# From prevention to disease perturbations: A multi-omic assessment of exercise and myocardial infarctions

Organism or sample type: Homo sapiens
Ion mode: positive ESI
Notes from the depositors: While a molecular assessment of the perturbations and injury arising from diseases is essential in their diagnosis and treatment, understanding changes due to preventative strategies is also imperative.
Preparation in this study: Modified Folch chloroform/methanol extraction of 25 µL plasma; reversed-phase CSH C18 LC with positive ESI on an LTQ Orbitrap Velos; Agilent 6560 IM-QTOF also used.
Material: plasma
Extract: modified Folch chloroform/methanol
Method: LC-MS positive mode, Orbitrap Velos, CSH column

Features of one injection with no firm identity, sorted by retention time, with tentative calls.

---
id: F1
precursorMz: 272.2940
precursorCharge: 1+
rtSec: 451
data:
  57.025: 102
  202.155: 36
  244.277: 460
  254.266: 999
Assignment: Ion formula probably C17H38NO+. A better scan would help confirm this.

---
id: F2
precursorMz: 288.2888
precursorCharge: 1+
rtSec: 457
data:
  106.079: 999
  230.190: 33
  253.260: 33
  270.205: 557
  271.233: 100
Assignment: Ion formula probably C17H38NO2+.

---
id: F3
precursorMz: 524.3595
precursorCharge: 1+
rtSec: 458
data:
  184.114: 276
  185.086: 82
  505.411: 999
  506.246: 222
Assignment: Ion formula probably C26H53NO7P+. What was isolated is the M+2 isotope of that ion.

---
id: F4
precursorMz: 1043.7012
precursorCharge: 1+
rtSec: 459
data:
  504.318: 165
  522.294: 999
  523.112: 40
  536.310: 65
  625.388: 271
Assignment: Composition C52H105N2O14P2+; not identified further. A better scan would help confirm this. Much of the strong signal is not assigned to this ion.

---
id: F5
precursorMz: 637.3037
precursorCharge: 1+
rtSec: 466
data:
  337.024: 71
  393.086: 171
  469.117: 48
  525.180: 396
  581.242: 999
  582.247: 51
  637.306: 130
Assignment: Mass differences fit C4H8 to 581.242. Candidate ion formulas, none certain: C27H50NaO15+ (96% of fragment height).

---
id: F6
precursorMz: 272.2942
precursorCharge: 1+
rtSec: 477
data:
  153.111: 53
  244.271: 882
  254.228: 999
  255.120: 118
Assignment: Ion formula probably C17H38NO+. A better scan would help confirm this. Much of the strong signal is not assigned to this ion.

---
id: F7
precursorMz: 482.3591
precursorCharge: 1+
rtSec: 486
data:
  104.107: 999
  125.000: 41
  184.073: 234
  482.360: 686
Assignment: Likely the lipid LPC O-16:0 (C24H52NO6P, [M+H]+).
Peak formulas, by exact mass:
- 482.360 = precursor
- 184.073 = C5H15NO4P+
- 125.000 = C2H6O4P+
- 104.107 = C5H14NO+

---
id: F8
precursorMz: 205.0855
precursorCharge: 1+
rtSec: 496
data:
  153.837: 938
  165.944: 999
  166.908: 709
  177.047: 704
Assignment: Ion formula probably C12H13O3+. A better scan would help confirm this.

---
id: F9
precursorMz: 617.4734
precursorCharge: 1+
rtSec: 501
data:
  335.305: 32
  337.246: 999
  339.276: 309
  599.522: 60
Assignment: Ion formula probably C36H66NaO6+. A better scan would help confirm this.

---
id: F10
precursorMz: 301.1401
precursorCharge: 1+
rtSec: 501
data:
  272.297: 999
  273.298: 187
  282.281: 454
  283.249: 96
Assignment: Composition C16H22NaO4+; not identified further. This ion alone may not settle the call. Much of the strong signal is not assigned to this ion.

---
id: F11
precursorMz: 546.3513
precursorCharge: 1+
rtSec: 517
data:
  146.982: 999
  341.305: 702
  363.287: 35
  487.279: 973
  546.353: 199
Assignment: Likely the lipid LPC 18:0 (C26H54NO7P, [M+Na]+).
Peak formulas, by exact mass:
- 546.353 = precursor
- 487.279 = C23H45NaO7P+ (loss of C3H9N)
- 341.305 = C21H41O3+
- 146.982 = C2H5NaO4P+

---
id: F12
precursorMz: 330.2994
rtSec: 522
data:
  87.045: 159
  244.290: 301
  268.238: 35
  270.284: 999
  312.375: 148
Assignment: Ion formula probably C19H40NO3+. Much of the strong signal is not assigned to this ion.

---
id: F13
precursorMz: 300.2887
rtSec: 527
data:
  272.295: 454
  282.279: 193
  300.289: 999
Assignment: Likely formula C18H37NO2 ([M+H]+, ion C18H38NO2+).
Peak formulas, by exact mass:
- 300.289 = precursor
- 282.279 = C18H36NO+ (loss of H2O)
- 272.295 = C17H38NO+ (loss of CO)

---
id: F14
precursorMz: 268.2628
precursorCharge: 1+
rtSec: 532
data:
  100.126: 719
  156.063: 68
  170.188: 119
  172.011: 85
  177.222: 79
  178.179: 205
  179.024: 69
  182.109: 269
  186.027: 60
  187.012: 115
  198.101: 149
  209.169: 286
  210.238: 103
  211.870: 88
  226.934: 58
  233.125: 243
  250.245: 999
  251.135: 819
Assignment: Ion formula probably C17H34NO+. A better scan would help confirm this. Much of the strong signal is not assigned to this ion.

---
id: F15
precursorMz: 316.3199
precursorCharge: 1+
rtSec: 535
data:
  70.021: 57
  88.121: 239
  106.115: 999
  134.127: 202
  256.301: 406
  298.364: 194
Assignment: Ion formula probably C19H42NO2+.

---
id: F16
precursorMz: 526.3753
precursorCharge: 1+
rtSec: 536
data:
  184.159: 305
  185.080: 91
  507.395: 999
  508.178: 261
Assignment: Ion formula probably C26H55NO7P+. What was isolated is the M+2 isotope of that ion.

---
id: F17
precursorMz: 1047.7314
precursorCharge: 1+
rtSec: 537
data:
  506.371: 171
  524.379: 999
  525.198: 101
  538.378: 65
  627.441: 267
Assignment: Composition C52H109N2O14P2+; not identified further. A better scan would help confirm this. Much of the strong signal is not assigned to this ion.

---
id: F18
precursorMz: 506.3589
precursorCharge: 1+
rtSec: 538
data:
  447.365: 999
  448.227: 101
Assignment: Composition C26H53NO6P+; not identified further. A better scan would help confirm this.

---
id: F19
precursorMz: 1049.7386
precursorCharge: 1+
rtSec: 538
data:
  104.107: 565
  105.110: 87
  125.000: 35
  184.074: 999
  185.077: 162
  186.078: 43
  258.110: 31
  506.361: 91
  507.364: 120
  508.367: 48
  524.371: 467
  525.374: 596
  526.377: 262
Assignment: Composition C52H109N2O14P2+; not identified further. What was isolated is the M+2 isotope of that ion.

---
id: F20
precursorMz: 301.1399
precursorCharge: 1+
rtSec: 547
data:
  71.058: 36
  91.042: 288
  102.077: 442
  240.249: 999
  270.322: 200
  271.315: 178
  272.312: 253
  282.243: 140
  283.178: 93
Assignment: Ion formula probably C16H22NaO4+. A better scan would help confirm this. Much of the strong signal is not assigned to this ion.

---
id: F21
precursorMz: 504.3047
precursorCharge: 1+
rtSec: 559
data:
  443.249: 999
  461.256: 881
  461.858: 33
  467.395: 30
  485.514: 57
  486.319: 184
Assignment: Ion formula probably C23H48NNaO7P+. Much of the strong signal is not assigned to this ion.

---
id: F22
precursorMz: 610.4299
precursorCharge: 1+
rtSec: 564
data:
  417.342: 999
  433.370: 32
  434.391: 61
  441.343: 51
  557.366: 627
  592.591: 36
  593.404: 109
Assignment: Composition C34H60NO8+; not identified further. A better scan would help confirm this.
Peak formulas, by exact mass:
- 593.404 = C34H57O8+ (loss of NH3)

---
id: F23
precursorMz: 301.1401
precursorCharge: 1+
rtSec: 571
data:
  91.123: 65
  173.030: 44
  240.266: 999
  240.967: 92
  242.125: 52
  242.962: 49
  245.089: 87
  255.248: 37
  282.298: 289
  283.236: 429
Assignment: Composition C16H22NaO4+; not identified further. A better scan would help confirm this.

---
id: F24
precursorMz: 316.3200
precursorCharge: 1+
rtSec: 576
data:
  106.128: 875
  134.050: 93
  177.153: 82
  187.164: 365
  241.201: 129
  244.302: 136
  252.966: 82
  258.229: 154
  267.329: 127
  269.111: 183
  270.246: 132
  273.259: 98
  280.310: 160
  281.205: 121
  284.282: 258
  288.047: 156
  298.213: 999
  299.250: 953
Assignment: Ion formula probably C19H42NO2+.

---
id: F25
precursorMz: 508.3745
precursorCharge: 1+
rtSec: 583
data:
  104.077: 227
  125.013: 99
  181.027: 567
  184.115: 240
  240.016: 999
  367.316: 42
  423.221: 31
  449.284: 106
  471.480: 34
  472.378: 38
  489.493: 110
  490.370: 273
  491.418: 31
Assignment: Ion formula probably C26H55NO6P+. A better scan would help confirm this.
